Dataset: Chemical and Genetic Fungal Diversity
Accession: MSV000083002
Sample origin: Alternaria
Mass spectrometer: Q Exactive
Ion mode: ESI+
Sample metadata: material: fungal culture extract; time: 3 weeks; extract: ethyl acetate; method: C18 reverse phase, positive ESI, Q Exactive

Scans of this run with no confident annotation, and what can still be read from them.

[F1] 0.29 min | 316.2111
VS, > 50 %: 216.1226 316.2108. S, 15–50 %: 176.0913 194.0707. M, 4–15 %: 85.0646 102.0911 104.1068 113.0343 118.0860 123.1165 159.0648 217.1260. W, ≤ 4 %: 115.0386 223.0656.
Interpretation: [M+H]+ of C16H29NO5; best candidate, uncertain: COC(=O)CCC(=O)OCCN1C(C)(C)CC(O)CC1(C)C.
Peak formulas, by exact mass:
- m/z 316.2108 C16H30NO5+ precursor
- m/z 216.1226 C10H18NO4+
- m/z 176.0913 C7H14NO4+
- m/z 159.0648 C7H11O4+
- m/z 123.1165 C9H15+
- m/z 118.0860 C5H12NO2+
- m/z 115.0386 C5H7O3+
- m/z 104.1068 C5H14NO+
- m/z 102.0911 C5H12NO+
- m/z 85.0646 C5H9O+
Chance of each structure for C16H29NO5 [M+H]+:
- 0.62 COC(=O)CCC(=O)OCCN1C(C)(C)CC(O)CC1(C)C
- 0.06 C=C(CC(=O)OC)OOCCN1C(C)(C)CC(O)CC1(C)C
- 0.03 COC(=O)CCC(=O)OCCN1C(C)(C)CCC(O)C1(C)C
- 0.29 none of these

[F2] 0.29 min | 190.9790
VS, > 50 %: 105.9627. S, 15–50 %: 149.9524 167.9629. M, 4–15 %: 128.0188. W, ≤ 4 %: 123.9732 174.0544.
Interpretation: Reads as inorganic or metal-containing ion.

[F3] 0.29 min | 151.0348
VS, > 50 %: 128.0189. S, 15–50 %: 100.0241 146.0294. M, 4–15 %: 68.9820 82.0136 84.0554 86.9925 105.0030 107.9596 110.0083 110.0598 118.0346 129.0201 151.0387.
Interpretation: Probably not a sample metabolite as such: magnesium adduct ion, MgC5H7N2O2+.

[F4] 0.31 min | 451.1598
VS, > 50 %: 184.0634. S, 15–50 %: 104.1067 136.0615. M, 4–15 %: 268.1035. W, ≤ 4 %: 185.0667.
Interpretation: Small ions: 136.0615 C5H6N5+, 104.1067 C5H14NO+.

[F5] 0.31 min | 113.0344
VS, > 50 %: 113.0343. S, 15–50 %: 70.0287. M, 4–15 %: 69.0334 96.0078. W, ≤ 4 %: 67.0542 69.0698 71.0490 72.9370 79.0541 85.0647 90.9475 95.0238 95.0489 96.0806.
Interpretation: [M+H]+ of C4H4N2O2, probably Uracil, O=c1cc[nH]c(=O)[nH]1.
Peak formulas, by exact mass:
- m/z 113.0343 C4H5N2O2+ precursor
- m/z 96.0078 C4H2NO2+ (loss of NH3)
- m/z 95.0238 C4H3N2O+ (loss of H2O)
- m/z 70.0287 C3H4NO+ (loss of HNCO)
Chance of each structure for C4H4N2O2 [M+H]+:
- 0.78 Uracil, O=c1cc[nH]c(=O)[nH]1
- 0.22 none of these

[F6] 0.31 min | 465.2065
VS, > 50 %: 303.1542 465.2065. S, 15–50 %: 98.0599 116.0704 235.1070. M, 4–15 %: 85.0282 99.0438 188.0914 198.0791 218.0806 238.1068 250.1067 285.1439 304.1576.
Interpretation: Tentatively COC1=C(NC(CCC(N)=O)COC2OC(CO)C(O)C(O)C2O)CC(O)(CO)CC1=O or a related isomer (C19H32N2O11, [M+H]+).
Peak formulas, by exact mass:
- m/z 465.2065 C19H33N2O11+ precursor
- m/z 303.1542 C13H23N2O6+
- m/z 285.1439 C13H21N2O5+
- m/z 250.1067 C13H16NO4+
- m/z 238.1068 C12H16NO4+
- m/z 235.1070 C12H15N2O3+
- m/z 218.0806 C12H12NO3+
- m/z 188.0914 C8H14NO4+
- m/z 116.0704 C5H10NO2+
- m/z 99.0438 C5H7O2+
- m/z 98.0599 C5H8NO+
- m/z 85.0282 C4H5O2+
Chance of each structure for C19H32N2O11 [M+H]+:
- 0.26 COC1=C(NC(CCC(N)=O)COC2OC(CO)C(O)C(O)C2O)CC(O)(CO)CC1=O
- 0.13 COC1=C(NC(CCC(N)=O)COC2C(CO)OC(O)C(O)C2O)CC(O)(CO)CC1=O
- 0.61 none of these

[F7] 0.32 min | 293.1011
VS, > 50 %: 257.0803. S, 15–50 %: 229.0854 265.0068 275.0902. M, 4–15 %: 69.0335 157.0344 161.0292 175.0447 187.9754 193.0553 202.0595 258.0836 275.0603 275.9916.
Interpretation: [M+H]+ of C15H16O6; probably Altenuene, COc1cc(O)c2c(c1)C1=CC(O)C(O)CC1(C)OC2=O or a near isomer.
Peak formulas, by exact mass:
- m/z 275.0902 C15H15O5+ (loss of H2O)
- m/z 257.0803 C15H13O4+ (loss of 2 H2O)
- m/z 229.0854 C14H13O3+ (loss of CH2O2 + H2O)
- m/z 69.0335 C4H5O+
Chance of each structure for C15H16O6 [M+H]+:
- 0.47 Altenuene, COc1cc(O)c2c(c1)C1=CC(O)C(O)CC1(C)OC2=O
- 0.53 none of these

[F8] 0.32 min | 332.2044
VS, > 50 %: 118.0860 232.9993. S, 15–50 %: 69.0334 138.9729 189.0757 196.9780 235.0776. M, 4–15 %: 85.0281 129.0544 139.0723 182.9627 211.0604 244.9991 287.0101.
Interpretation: Small ions: 129.0544 C6H9O3+, 118.0860 C5H12NO2+, 85.0281 C4H5O2+, 69.0334 C4H5O+.

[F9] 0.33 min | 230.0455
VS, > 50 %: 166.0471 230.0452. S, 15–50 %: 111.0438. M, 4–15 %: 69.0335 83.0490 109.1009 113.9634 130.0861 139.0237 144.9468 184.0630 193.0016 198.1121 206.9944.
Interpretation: C7H13NNaO4S+; most likely C7H13NO4S as [M+Na]+. No structure assigned. A better scan would help confirm this.
Peak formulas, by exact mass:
- m/z 230.0452 C7H13NNaO4S+ precursor
- m/z 166.0471 C6H9NNaO3+ (loss of CH4OS)
- m/z 130.0861 C6H12NO2+ (loss of CHNaO2S)
- m/z 113.9634 C3NO2S+
- m/z 111.0438 C6H7O2+
- m/z 83.0490 C5H7O+
- m/z 69.0335 C4H5O+

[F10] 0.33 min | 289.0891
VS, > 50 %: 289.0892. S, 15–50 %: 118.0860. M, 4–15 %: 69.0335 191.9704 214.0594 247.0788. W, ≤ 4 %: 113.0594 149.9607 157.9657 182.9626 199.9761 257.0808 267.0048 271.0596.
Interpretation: Tentative composition C15H14NO5+. What was isolated is the M+1 isotope of that ion.

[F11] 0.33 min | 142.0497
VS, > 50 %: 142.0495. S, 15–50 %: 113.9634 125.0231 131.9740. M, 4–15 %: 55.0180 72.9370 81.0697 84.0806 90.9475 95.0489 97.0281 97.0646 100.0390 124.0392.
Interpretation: Composition C6H8NO3+; not identified further. A better scan would help confirm this.

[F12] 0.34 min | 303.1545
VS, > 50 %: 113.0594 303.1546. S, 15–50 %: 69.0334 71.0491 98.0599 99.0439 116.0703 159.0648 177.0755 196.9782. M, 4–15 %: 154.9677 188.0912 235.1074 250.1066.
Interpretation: Composition C13H23N2O6+; not identified further. A better scan would help confirm this.
Peak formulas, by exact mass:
- m/z 303.1546 C13H23N2O6+ precursor
- m/z 250.1066 C13H16NO4+ (loss of 2 H2O + NH3)
- m/z 235.1074 C12H15N2O3+ (loss of CH8O3)
- m/z 188.0912 C8H14NO4+
- m/z 177.0755 C7H13O5+
- m/z 159.0648 C7H11O4+
- m/z 116.0703 C5H10NO2+
- m/z 113.0594 C6H9O2+
- m/z 99.0439 C5H7O2+
- m/z 98.0599 C5H8NO+
- m/z 71.0491 C4H7O+
- m/z 69.0334 C4H5O+

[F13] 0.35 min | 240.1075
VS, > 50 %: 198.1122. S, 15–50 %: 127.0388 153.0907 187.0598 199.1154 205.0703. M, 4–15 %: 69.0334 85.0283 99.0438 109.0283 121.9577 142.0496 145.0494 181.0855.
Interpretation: C8H18NO7+; most likely C8H14O7 as [M+NH4]+. No structure assigned. Some main peaks are unassigned, so the spectrum may be mixed.

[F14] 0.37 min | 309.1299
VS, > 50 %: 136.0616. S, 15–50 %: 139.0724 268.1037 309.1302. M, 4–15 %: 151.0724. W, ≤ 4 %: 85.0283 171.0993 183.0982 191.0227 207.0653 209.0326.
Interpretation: Tentatively NECA, CCNC(=O)C1OC(n2cnc3c(N)ncnc32)C(O)C1O or a related isomer (C12H16N6O4, [M+H]+).
Peak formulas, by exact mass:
- m/z 309.1302 C12H17N6O4+ precursor
- m/z 268.1037 C10H14N5O4+ (loss of C2H3N)
- m/z 136.0616 C5H6N5+
Chance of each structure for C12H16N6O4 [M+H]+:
- 0.35 NECA, CCNC(=O)C1OC(n2cnc3c(N)ncnc32)C(O)C1O
- 0.65 none of these

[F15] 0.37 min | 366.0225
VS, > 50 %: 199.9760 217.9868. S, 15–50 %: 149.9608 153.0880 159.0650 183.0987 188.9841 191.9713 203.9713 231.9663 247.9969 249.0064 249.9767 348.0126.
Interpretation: Precursor loses H2O to 348.0126, C6H10O5 to 203.9713. Small ions: 159.0650 C7H11O4+.

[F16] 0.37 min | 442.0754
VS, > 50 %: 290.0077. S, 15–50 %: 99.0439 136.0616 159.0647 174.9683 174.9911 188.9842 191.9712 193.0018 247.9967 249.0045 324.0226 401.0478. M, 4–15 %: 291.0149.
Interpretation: Small ions: 159.0647 C7H11O4+, 136.0616 C5H6N5+, 99.0439 C5H7O2+.

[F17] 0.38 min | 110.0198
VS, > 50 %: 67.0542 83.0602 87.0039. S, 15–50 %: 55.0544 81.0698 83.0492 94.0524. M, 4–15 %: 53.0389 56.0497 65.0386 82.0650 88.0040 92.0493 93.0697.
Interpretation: Small ions: 65.0386 C5H5+.

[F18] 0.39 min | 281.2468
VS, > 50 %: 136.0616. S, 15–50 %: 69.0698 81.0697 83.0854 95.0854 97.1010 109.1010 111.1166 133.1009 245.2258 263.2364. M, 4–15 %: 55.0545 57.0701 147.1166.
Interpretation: Composition C18H33O2+; not identified further.
Peak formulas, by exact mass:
- m/z 263.2364 C18H31O+ (loss of H2O)
- m/z 245.2258 C18H29+ (loss of 2 H2O)
- m/z 147.1166 C11H15+
- m/z 133.1009 C10H13+
- m/z 111.1166 C8H15+
- m/z 109.1010 C8H13+
- m/z 97.1010 C7H13+
- m/z 95.0854 C7H11+
- m/z 83.0854 C6H11+
- m/z 81.0697 C6H9+
- m/z 69.0698 C5H9+
- m/z 57.0701 C4H9+
- m/z 55.0545 C4H7+

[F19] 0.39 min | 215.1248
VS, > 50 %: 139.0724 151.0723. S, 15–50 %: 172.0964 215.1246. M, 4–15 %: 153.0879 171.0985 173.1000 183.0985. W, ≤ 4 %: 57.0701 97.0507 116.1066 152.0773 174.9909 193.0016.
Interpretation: [M+H]+ of C7H14N6O2; best candidate, uncertain: 2-N,4-N-bis(methoxymethyl)-1,3,5-triazine-2,4,6-triamine, COCNc1nc(N)nc(NCOC)n1.
Peak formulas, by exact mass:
- m/z 215.1246 C7H15N6O2+ precursor
- m/z 183.0985 C6H11N6O+ (loss of CH4O)
Chance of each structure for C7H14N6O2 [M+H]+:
- 0.67 2-N,4-N-bis(methoxymethyl)-1,3,5-triazine-2,4,6-triamine, COCNc1nc(N)nc(NCOC)n1
- 0.10 2-N,2-N-bis(methoxymethyl)-1,3,5-triazine-2,4,6-triamine, COCN(COC)c1nc(N)nc(N)n1
- 0.23 none of these

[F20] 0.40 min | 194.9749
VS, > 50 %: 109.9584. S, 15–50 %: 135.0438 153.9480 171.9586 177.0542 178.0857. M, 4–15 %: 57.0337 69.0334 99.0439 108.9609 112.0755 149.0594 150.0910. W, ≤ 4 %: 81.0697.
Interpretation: Reads as inorganic or metal-containing ion. A better scan would help confirm this.

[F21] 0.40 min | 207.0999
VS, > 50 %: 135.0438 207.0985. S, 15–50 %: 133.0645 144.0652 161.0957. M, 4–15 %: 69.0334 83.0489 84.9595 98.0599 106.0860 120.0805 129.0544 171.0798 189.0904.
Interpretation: Precursor loses H2O to 189.0904, 2 H2O to 171.0798, CH2O2 to 161.0957, C6H6 to 129.0544. Small ions: 129.0544 C6H9O3+, 98.0599 C5H8NO+, 83.0489 C5H7O+, 69.0334 C4H5O+.

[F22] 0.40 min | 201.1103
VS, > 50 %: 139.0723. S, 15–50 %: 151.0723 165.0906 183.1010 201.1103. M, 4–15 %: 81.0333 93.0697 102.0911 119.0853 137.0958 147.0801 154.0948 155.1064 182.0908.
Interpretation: Precursor loses H2O to 183.1010. Small ions: 155.1064 C9H15O2+, 137.0958 C9H13O+, 93.0697 C7H9+, 81.0333 C5H5O+.

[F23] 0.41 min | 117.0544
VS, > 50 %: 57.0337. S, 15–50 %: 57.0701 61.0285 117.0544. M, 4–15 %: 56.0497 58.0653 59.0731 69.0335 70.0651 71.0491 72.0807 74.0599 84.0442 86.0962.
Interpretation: C5H9O3+; most likely C5H8O3 as [M+H]+. No structure assigned.
Peak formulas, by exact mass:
- m/z 117.0544 C5H9O3+ precursor
- m/z 71.0491 C4H7O+ (loss of CH2O2)
- m/z 69.0335 C4H5O+ (loss of CH4O2)
- m/z 61.0285 C2H5O2+ (loss of C3H4O)
- m/z 57.0337 C3H5O+ (loss of C2H4O2)

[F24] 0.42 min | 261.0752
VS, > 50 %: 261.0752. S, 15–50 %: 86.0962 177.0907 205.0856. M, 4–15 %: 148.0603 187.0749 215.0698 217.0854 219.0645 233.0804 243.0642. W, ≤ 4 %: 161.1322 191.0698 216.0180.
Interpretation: Precursor loses H2O to 243.0642, CO to 233.0804, C2H2O to 219.0645, CO2 to 217.0854. Small ions: 86.0962 C5H12N+.

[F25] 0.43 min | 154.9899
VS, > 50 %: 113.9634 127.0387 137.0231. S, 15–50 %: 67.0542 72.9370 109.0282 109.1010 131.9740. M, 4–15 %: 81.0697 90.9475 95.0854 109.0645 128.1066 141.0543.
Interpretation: Probably not a sample metabolite as such: iron adduct ion, FeC4H7N2O+.

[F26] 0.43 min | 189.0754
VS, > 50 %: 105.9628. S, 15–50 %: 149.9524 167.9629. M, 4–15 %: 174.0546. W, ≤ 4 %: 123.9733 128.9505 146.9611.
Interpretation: Composition C8H13O5+; not identified further. A better scan would help confirm this. Some main peaks are unassigned, so the spectrum may be mixed.

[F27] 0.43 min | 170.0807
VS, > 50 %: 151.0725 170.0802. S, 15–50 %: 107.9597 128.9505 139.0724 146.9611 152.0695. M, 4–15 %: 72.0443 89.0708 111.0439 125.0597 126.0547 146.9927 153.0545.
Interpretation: Tentative composition C8H12NO3+. Some main peaks are unassigned, so the spectrum may be mixed.

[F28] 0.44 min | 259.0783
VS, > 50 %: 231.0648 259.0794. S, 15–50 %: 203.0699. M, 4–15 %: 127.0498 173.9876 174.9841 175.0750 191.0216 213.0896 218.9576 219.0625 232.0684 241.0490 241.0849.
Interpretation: Tentative composition C9H16NaO7+. This ion alone may not settle the call.

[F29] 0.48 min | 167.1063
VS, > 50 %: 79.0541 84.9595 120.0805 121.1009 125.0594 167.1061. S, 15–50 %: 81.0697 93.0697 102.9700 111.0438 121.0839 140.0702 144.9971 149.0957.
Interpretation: Precursor loses H2O to 149.0957, C3H6 to 125.0594, CH2O2 to 121.1009, C4H8 to 111.0438. Small ions: 149.0957 C10H13O+, 125.0594 C7H9O2+, 121.1009 C9H13+, 120.0805 C8H10N+, 111.0438 C6H7O2+, 93.0697 C7H9+, 81.0697 C6H9+, 79.0541 C6H7+.
